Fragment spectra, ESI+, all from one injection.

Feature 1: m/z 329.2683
81.0715=10,83.0846=5 = C6H11+,93.0709=4,95.0848=15 = C7H11+,97.0699=4,97.1024=10,98.1034=5,98.9195=4,99.0798=5 = C6H11O+,107.0902=3,109.1015=7 = C8H13+,111.1151=3,121.1021=20 = C9H13+,123.1162=8 = C9H15+,127.1109=6 = C8H15O+,135.1165=18 = C10H15+ (loss of C9H22O4),136.1215=4,137.1309=5,139.1118=7 = C9H15O+ (loss of C10H22O3),143.1048=4,149.1311=16,163.1464=7,185.0777=3,219.2106=43 = C16H27+ (loss of C3H10O4),220.2113=12,237.2214=100 = C16H29O+ (loss of C3H8O3),238.2216=17,255.2307=18 = C16H31O2+ (loss of C3H6O2),311.2559=60,312.2607=18,329.2651=19 = precursor
Interpretation: Tentatively the lipid MG 16:1 (C19H36O4, [M+H]+). This scan alone may not settle the call. Retention 518 s.

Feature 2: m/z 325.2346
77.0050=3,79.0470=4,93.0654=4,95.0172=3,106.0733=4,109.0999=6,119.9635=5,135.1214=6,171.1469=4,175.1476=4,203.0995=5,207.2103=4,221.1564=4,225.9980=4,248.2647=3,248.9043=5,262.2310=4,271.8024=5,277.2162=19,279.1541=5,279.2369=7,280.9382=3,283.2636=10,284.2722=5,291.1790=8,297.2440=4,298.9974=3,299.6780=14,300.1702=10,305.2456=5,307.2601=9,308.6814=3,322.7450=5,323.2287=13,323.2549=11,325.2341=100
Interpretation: Ion formula C17H34NaO4+; adduct and structure open. This ion alone may not settle the call. Retention 507 s.

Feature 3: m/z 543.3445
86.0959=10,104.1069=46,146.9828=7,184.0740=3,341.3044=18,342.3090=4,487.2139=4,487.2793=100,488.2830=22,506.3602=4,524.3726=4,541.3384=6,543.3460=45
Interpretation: Fragments with one fitting formula: 104.1069 C5H14NO+, 86.0959 C5H12N+. Possible markers: 104.1069 (choline). No formula scored well. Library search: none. Retention 505 s.

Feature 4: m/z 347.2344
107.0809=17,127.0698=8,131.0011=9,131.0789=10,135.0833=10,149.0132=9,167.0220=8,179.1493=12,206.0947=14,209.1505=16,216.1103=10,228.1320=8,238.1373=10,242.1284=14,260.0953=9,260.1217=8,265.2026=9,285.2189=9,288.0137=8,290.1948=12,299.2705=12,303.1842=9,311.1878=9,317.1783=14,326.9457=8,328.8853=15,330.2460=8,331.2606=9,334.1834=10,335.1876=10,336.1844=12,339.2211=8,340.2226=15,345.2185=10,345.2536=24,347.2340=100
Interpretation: Fragments with one fitting formula: 107.0809 C3H11N2O2+. No formula scored well. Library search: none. Retention 515 s.

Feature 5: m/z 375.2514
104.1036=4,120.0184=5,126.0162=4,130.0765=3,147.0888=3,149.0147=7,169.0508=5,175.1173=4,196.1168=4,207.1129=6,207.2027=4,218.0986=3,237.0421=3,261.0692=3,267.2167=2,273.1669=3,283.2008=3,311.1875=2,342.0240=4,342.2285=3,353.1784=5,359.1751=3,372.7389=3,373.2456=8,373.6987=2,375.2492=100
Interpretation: Tentative composition C21H36NaO4+. This ion alone may not settle the call. Retention 504 s.

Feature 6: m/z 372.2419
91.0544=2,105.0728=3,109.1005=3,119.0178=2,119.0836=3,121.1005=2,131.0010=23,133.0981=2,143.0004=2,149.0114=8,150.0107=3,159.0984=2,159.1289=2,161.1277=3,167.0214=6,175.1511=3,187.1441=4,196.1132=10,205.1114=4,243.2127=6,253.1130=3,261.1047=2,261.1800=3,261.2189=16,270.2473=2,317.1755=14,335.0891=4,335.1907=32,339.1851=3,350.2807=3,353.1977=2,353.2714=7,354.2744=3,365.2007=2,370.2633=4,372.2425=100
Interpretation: Fragments with one fitting formula: 121.1005 C9H13+, 109.1005 C8H13+, 91.0544 C7H7+. No formula scored well. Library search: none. Retention 512 s.

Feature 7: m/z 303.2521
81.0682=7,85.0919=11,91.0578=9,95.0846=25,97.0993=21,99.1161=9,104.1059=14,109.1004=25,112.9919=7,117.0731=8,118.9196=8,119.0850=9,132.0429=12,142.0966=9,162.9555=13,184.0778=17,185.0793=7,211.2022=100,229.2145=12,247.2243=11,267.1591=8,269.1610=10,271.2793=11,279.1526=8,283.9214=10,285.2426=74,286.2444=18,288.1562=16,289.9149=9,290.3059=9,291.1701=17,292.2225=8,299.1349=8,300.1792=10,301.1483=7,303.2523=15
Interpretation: Ion formula C17H35O4+; adduct and structure open. Much of the strong signal is not assigned to this ion. Retention 509 s.

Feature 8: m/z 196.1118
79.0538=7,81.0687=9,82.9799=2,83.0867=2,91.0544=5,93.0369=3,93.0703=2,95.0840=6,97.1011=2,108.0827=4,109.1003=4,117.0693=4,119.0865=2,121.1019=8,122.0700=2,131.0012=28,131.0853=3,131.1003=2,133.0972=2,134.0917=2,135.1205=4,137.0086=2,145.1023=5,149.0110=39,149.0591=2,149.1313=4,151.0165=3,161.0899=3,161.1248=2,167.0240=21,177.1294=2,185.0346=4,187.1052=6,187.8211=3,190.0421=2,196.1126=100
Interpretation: Fragments with one fitting formula: 133.0972 C5H13N2O2+, 117.0693 C9H9+, 93.0703 C7H9+, 91.0544 C7H7+. No formula scored well. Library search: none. Retention 513 s.

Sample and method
Sample origin: Mus musculus
Acquired on: maXis
Sample: antibiotics: none; extract: ethanol-water (9:1); treatment: high-fat diet; health: HCC; material: feces; time: 11 months; strain: C57Bl/6; method: reverse phase C18, ESI positive, maXis Impact HD
Data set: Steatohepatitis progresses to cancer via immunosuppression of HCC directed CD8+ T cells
Keywords: Steatohepatitis, cancer, immunosuppression, NASH, NAFLD, HCC
